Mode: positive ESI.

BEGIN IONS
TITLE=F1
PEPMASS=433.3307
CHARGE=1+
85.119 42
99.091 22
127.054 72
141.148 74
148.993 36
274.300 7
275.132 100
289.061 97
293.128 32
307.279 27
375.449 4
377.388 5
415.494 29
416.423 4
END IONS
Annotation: Composition C27H45O4+; not identified further. A better scan would help confirm this. Some main peaks are unassigned, so the spectrum may be mixed. Retention time: 2926 s.

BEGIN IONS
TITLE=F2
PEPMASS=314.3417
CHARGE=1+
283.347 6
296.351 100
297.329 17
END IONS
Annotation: Ion formula probably C20H44NO+. Some main peaks are unassigned, so the spectrum may be mixed. Retention time: 2805 s.

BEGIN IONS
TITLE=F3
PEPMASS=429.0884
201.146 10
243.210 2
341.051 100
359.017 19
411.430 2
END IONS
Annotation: Likely siloxane background ion. A better scan would help confirm this. (p = 0.93). Retention time: 3039 s.

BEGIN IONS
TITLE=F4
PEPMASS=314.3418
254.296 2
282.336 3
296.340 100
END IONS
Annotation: Ion formula probably C20H44NO+. A better scan would help confirm this. Some main peaks are unassigned, so the spectrum may be mixed. Retention time: 2878 s.

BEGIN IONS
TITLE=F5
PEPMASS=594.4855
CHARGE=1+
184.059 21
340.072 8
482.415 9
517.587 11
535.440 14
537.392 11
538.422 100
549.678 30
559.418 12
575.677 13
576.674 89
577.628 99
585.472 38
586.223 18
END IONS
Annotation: Composition C32H69NO6P+; not identified further. A better scan would help confirm this. Some main peaks are unassigned, so the spectrum may be mixed. Retention time: 2942 s.

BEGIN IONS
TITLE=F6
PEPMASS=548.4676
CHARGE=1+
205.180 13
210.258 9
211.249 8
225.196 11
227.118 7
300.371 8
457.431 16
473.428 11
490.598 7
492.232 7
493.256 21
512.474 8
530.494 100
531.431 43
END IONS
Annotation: Ion formula probably C34H62NO4+. A better scan would help confirm this. Some main peaks are unassigned, so the spectrum may be mixed. Retention time: 2839 s.

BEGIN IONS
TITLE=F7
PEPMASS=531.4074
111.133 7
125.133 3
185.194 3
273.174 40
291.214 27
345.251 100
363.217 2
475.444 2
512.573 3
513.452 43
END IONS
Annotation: Ion formula probably C30H59O5S+. A better scan would help confirm this. Some main peaks are unassigned, so the spectrum may be mixed. Retention time: 2890 s.

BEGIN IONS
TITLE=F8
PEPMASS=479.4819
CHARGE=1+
95.085 47 C7H11+
97.101 74 C7H13+
109.101 100 C8H13+
111.117 83 C8H15+
123.117 73 C9H15+
125.133 34 C9H17+
127.112 16 C8H15O+
137.133 54 C10H17+
140.144 22
149.133 16 C11H17+
151.148 70 C11H19+
165.164 23 C12H21+
191.180 17 C14H23+
193.196 15 C14H25+
END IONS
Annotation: Tentatively the lipid FA 32:1 (C32H62O2, [M+H]+). A better scan would help confirm this. (p = 0.56). Retention time: 2875 s.

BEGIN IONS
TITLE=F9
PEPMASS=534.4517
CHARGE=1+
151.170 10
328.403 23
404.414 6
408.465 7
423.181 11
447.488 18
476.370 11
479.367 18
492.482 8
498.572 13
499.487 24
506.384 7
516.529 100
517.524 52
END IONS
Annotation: Ion formula probably C33H60NO4+. Some main peaks are unassigned, so the spectrum may be mixed. Retention time: 2852 s.

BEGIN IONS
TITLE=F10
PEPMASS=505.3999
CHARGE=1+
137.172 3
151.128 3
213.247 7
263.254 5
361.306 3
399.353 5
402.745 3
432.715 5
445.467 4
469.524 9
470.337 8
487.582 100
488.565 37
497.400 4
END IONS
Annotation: Ion formula probably C30H53N2O4+. A better scan would help confirm this. Some main peaks are unassigned, so the spectrum may be mixed. Retention time: 3056 s.

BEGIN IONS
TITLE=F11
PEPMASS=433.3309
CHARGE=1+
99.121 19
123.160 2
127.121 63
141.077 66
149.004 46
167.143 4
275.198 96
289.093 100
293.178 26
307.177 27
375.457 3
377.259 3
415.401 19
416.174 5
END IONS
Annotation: Composition C27H45O4+; not identified further. A better scan would help confirm this. Some main peaks are unassigned, so the spectrum may be mixed. Retention time: 2803 s.

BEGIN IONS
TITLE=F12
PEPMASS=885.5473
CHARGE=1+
269.234 3
282.924 5
309.331 2
339.329 5
343.259 2
603.572 2
625.540 100 C38H73O6+
626.333 2
798.625 4
867.619 3
END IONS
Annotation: Ion C47H82O13P+, likely [M+H]+ of C47H81O13P; structure open. Likely class: Glycerophospholipids. A better scan would help confirm this. (p = 0.89). Retention time: 2824 s.

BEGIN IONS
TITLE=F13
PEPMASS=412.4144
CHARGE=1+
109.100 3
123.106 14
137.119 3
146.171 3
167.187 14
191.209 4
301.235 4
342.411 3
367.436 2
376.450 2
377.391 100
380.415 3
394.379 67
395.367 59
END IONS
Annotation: Ion formula probably C26H54NO2+. Some main peaks are unassigned, so the spectrum may be mixed. Retention time: 2818 s.

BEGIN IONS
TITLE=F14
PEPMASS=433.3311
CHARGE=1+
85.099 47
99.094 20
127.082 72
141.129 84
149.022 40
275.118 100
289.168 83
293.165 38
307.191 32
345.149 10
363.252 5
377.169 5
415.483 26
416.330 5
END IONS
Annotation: Ion formula probably C27H45O4+. A better scan would help confirm this. Some main peaks are unassigned, so the spectrum may be mixed. Retention time: 2988 s.

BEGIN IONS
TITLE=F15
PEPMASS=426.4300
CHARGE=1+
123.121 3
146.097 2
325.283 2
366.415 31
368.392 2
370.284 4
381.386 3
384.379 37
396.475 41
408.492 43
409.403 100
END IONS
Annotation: Ion formula probably C27H56NO2+. Some main peaks are unassigned, so the spectrum may be mixed. Retention time: 2969 s.

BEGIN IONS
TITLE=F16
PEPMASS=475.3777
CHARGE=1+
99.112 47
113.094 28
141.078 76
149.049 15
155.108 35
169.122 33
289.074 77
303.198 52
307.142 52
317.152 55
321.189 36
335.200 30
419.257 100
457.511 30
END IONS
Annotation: Ion formula probably C30H51O4+. A better scan would help confirm this. Some main peaks are unassigned, so the spectrum may be mixed. Retention time: 3048 s.

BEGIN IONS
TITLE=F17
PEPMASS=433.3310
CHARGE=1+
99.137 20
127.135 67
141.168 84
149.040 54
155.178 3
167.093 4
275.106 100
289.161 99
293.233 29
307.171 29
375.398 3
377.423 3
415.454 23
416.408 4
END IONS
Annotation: Composition C27H45O4+; not identified further. A better scan would help confirm this. Some main peaks are unassigned, so the spectrum may be mixed. Retention time: 2865 s.

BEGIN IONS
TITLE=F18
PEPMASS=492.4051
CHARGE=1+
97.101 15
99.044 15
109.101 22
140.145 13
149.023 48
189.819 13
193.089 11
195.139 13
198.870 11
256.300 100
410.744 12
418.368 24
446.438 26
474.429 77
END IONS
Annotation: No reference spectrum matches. Formula: undetermined. Small ions: 109.101 C8H13+, 99.044 C5H7O2+, 97.101 C7H13+. Retention time: 2904 s.

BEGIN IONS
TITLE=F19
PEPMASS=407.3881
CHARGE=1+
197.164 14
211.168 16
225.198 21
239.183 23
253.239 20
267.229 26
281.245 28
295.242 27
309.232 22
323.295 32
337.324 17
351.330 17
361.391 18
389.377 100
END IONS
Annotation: Probably FA 27:2, C27H50O2, as [M+H]+. Some main peaks are unassigned, so the spectrum may be mixed. Retention time: 2899 s.

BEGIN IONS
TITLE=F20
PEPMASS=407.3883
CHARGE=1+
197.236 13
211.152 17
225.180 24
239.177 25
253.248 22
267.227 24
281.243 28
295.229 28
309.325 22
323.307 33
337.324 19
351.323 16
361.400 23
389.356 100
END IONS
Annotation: Composition C27H51O2+; not identified further. A better scan would help confirm this. Some main peaks are unassigned, so the spectrum may be mixed. Retention time: 2838 s.

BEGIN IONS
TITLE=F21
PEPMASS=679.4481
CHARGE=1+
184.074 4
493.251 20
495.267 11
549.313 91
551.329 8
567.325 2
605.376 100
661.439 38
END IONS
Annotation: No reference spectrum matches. Tentative formulas, best first: C42H64O5P+ (score 0.49, explains 97%); C32H63N4O11+ (score 0.17, explains 100%). Neutral losses: H2O to 661.439. Retention time: 3060 s.

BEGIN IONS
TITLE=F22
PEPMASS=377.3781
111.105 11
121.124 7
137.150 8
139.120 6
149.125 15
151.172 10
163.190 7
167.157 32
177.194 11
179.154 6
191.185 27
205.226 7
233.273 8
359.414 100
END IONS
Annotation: Ion formula probably C26H49O+. A better scan would help confirm this. Some main peaks are unassigned, so the spectrum may be mixed. Retention time: 2844 s.

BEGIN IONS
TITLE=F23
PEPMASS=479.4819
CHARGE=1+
95.085 48 C7H11+
97.101 80 C7H13+
109.101 100 C8H13+
111.117 86 C8H15+
123.117 80 C9H15+
125.133 35 C9H17+
127.112 21 C8H15O+
137.133 56 C10H17+
149.133 16 C11H17+
151.148 72 C11H19+
165.164 26 C12H21+
191.180 17 C14H23+
423.172 35
423.339 21
END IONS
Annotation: Ion formula probably C32H63O2+. Another ion of the same compound would help confirm this. (p = 0.51). Retention time: 2985 s.

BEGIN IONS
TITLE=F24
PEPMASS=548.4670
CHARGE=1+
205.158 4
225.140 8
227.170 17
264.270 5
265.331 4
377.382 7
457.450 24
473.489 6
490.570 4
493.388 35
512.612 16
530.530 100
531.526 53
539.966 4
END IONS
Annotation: Ion formula probably C34H62NO4+. A better scan would help confirm this. Some main peaks are unassigned, so the spectrum may be mixed. Retention time: 2900 s.

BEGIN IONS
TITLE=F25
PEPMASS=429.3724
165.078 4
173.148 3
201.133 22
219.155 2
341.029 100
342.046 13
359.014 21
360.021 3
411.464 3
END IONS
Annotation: Likely siloxane background ion. A better scan would help confirm this. (p = 0.93). Retention time: 2976 s.

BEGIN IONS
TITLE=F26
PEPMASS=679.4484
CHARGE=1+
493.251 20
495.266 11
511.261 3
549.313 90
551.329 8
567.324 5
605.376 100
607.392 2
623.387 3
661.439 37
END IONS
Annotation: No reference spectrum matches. Tentative formulas, best first: C42H64O5P+ (score 0.47, explains 100%); C32H63N4O11+ (score 0.23, explains 100%). Neutral losses: H2O to 661.439. Retention time: 2999 s.

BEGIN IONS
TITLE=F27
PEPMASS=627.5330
203.202 3
269.278 6
314.368 3
339.291 15
340.295 15
341.306 100 C21H41O3+
343.260 2
571.327 2
609.532 3
END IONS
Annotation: Ion formula probably C41H71O4+. Retention time: 2832 s.

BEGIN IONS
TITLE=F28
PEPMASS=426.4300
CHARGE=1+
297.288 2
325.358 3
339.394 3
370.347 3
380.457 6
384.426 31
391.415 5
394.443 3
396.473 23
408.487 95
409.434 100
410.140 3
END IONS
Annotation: Composition C27H56NO2+; not identified further. A better scan would help confirm this. Some main peaks are unassigned, so the spectrum may be mixed. Retention time: 3033 s.

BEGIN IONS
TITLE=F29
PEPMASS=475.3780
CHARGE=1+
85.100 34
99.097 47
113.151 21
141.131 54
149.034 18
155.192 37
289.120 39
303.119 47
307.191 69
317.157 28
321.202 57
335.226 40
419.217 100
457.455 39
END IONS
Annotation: Ion formula probably C30H51O4+. Some main peaks are unassigned, so the spectrum may be mixed. Retention time: 2985 s.

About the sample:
Sample origin: Homo sapiens
Acquired on: LTQ Orbitrap Velos
Method: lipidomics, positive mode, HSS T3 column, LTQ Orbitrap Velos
Treatment: mock infection
Time: 0 h
Material: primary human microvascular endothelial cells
Extract: MPLEx chloroform phase (lipids)
Project: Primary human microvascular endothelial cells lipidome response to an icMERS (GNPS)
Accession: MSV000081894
